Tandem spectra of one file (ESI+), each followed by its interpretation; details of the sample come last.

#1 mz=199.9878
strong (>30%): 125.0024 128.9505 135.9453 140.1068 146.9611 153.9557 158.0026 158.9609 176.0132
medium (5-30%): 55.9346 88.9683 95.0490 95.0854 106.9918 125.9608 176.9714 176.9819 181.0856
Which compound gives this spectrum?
Likely iron adduct ion: FeC5H8N2O3+. It comes off at 1.8 min.

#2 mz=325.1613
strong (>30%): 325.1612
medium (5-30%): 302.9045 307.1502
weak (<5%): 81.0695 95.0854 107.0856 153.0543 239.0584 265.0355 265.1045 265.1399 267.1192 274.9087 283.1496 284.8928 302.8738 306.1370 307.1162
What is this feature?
Neutral losses: H2O to 307.1502, C2H4O2 to 265.1399. Peaks explained: 307.1502 C15H24NaO5+, 267.1192 C12H20NaO5+, 265.1399 C13H22NaO4+. Likely formula C15H26O6 ([M+Na]+, ion C15H26NaO6+). It comes off at 1.7 min.

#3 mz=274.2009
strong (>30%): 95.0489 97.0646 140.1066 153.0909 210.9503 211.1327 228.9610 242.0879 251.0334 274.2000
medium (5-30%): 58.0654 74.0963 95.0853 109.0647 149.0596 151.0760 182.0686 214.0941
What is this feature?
Fragments: 211.1327 C12H19O3+, 149.0596 C9H9O2+, 109.0647 C7H9O+, 97.0646 C6H9O+, 95.0853 C7H11+, 95.0489 C6H7O+. Ion formula probably C14H28NO4+. It comes off at 1.8 min.

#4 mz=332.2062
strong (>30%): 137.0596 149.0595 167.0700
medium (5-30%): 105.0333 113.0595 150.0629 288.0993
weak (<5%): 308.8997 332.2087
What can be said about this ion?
Likely formula C16H26O6 ([M+NH4]+, ion C16H30NO6+). A better scan would help confirm this. It comes off at 1.7 min.

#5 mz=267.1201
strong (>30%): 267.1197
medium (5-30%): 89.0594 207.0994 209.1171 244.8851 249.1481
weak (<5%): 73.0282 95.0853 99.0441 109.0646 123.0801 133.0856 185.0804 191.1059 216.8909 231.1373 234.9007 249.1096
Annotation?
Neutral losses: H2O to 249.1096, C2H4O2 to 207.0994. Likely formula C12H20O5 ([M+Na]+, ion C12H20NaO5+). A better scan would help confirm this. It comes off at 1.8 min.

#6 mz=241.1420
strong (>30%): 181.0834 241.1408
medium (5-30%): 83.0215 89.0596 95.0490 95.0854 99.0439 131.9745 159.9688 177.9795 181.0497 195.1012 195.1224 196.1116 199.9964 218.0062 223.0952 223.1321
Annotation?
Fragments with one fitting formula: 99.0439 C5H7O2+, 95.0854 C7H11+, 95.0490 C6H7O+, 89.0596 C4H9O2+. It comes off at 1.7 min.

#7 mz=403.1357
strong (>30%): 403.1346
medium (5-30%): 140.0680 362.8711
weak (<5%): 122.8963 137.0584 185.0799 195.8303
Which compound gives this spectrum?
Ion formula probably C19H24NaO8+. Another ion of the same compound would help confirm this. It comes off at 1.7 min.

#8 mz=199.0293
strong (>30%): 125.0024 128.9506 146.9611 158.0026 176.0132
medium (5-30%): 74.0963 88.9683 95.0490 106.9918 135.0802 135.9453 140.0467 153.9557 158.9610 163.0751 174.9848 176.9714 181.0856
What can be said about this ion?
Unassigned. It comes off at 1.7 min.

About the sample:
Source given for the study: built environment
Instrument: Q Exactive
Preparation in this study: Cotton swabs moistened with 50% ethanol; extracted in ethanol-water (1:1); C18 reverse phase LC, positive ESI, Q Exactive Plus; sulfadimethoxine internal standard.
Extract: 50% ethanol
Material: metal surface swab
Method: C18 positive ESI Q Exactive Plus
Surface location: building_door_handle
Setting: research building
Study: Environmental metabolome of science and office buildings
Tags: built environment
MassIVE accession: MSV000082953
